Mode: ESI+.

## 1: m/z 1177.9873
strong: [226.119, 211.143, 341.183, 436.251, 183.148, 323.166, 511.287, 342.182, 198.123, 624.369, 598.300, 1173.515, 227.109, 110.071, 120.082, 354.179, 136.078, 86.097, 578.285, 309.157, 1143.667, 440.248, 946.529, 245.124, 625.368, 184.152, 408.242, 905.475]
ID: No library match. No confident formula. Fragments with one fitting formula: 120.082 C8H10N+, 86.097 C5H12N+. tR 5.1 min.

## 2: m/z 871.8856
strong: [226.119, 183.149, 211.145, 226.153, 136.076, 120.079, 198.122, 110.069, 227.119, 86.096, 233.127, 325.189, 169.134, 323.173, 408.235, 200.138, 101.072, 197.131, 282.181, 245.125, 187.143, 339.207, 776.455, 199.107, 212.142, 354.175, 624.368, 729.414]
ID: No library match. No confident formula. Fragments with one fitting formula: 101.072 C4H9N2O+, 86.096 C5H12N+. tR 5.1 min.

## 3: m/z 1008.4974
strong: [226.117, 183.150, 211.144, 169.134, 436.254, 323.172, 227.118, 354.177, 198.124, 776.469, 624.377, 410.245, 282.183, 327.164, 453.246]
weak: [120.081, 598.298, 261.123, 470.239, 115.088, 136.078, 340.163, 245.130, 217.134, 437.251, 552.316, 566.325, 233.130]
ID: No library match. No confident formula. Fragments with one fitting formula: 120.081 C8H10N+, 115.088 C5H11N2O+. tR 5.1 min.

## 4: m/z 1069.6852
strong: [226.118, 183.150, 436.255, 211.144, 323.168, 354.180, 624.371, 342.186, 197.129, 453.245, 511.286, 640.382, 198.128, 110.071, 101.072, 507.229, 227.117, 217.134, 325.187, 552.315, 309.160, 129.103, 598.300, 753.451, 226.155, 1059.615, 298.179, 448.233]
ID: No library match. No confident formula. Fragments with one fitting formula: 129.103 C6H13N2O+. tR 5.2 min.

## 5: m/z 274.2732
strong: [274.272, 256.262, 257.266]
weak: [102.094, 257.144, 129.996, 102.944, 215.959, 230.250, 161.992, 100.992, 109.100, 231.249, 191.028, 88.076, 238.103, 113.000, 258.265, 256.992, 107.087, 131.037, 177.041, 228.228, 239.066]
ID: Composition C16H36NO2+; not identified further. A better scan would help confirm this. tR 5.3 min.

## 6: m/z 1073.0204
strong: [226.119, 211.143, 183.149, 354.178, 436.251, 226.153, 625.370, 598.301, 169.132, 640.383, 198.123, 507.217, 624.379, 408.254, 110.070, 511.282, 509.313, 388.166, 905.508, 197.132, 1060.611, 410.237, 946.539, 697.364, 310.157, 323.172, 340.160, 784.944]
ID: Ion formula probably C69H134NO6+. tR 5.3 min.

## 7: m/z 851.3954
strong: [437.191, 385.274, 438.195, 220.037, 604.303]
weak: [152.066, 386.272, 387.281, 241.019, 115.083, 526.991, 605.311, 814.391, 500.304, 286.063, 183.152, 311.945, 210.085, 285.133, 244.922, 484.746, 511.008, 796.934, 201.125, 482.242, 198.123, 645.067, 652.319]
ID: Ion formula probably C48H60NaO12+. A better scan would help confirm this. tR 5.9 min.
Fragment ions: 201.125: C12H18NaO+; 241.019: C6H9O10+

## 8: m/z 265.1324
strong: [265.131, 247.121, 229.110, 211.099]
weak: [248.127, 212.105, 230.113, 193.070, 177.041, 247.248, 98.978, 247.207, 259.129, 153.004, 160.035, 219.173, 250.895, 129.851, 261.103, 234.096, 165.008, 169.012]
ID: Ion formula probably C17H17N2O+. A better scan would help confirm this. tR 6.1 min.
Fragment ions: 247.121: C17H15N2+; 265.131: C17H17N2O+ (precursor)

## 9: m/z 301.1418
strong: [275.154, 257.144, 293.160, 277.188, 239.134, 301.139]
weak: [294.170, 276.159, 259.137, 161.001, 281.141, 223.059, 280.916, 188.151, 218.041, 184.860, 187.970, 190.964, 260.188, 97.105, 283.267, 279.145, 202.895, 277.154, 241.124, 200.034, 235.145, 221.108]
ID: Composition C16H22NaO4+; not identified further. Another ion of the same compound would help confirm this. Much of the strong signal is not assigned to this ion. tR 7.0 min.

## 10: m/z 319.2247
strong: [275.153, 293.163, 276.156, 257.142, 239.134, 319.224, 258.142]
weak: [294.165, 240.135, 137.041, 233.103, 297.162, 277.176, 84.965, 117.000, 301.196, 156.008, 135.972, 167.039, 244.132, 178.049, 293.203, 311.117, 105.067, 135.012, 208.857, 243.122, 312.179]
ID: Composition C18H32NaO3+; not identified further. Another ion of the same compound would help confirm this. Much of the strong signal is not assigned to this ion. tR 7.0 min.

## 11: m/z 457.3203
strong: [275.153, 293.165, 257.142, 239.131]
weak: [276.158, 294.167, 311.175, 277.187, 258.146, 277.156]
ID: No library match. Formula candidates: C24H46N2O4P+ 0.19. tR 7.0 min.

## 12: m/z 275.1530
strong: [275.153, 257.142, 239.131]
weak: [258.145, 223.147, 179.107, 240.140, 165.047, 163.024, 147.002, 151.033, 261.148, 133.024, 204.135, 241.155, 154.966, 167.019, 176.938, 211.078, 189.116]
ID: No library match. No confident formula. Losses from the precursor: H2O to 257.142, 2 H2O to 239.131. tR 7.0 min.

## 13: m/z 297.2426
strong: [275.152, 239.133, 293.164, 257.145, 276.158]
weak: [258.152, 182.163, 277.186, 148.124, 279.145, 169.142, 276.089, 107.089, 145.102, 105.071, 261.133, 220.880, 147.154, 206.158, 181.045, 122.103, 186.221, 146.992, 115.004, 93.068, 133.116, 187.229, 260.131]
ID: Composition C18H33O3+; not identified further. A better scan would help confirm this. Much of the strong signal is not assigned to this ion. tR 7.1 min.

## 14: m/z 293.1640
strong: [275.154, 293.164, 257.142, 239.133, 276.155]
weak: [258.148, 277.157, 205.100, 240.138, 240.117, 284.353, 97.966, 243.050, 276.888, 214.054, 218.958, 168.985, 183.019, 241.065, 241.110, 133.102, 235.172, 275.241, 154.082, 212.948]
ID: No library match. No confident formula. Losses from the precursor: H2O to 275.154, 2 H2O to 257.142, 3 H2O to 239.133. tR 7.1 min.

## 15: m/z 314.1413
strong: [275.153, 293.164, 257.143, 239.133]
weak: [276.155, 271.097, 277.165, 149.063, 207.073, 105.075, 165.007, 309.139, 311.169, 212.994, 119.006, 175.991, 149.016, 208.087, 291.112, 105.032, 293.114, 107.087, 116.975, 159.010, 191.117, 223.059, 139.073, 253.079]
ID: Ion formula probably C18H20NO4+. A better scan would help confirm this. Much of the strong signal is not assigned to this ion. tR 7.1 min.

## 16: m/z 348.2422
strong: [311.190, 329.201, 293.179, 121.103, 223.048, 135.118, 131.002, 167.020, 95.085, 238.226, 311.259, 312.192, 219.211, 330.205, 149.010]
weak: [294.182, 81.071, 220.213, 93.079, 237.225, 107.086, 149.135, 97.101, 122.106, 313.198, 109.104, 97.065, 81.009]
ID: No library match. No confident formula. Fragments with one fitting formula: 135.118 C10H15+, 107.086 C8H11+, 97.101 C7H13+, 95.085 C7H11+, 81.071 C6H9+. tR 7.4 min.

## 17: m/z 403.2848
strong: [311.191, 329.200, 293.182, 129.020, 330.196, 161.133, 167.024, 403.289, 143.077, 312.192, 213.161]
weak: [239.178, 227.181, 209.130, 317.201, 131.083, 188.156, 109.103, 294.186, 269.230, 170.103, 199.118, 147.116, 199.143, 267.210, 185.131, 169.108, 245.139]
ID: Ion formula probably C25H39O4+. A better scan would help confirm this. Much of the strong signal is not assigned to this ion. tR 7.5 min.

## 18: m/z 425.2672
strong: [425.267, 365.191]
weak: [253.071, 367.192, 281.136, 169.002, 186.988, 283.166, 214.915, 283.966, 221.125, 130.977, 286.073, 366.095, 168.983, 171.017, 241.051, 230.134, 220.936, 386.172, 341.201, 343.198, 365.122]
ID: Composition C25H38NaO4+; not identified further. Another ion of the same compound would help confirm this. tR 7.5 min.

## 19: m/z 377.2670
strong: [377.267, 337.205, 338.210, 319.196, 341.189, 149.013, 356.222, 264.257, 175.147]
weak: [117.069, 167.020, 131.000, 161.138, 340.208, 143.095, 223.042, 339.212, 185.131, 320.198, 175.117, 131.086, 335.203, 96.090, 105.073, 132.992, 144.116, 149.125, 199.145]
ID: Ion formula probably C21H38NaO4+. Another ion of the same compound would help confirm this. Much of the strong signal is not assigned to this ion. tR 7.6 min.

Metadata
Source: Homo sapiens
Mass spectrometer: maXis
Sample: clinical group: healthy; material: breast milk; extract: methanol-water (4:1); method: positive ESI, C18 RP-UPLC, maXis Impact, 5 uL injection
Accession: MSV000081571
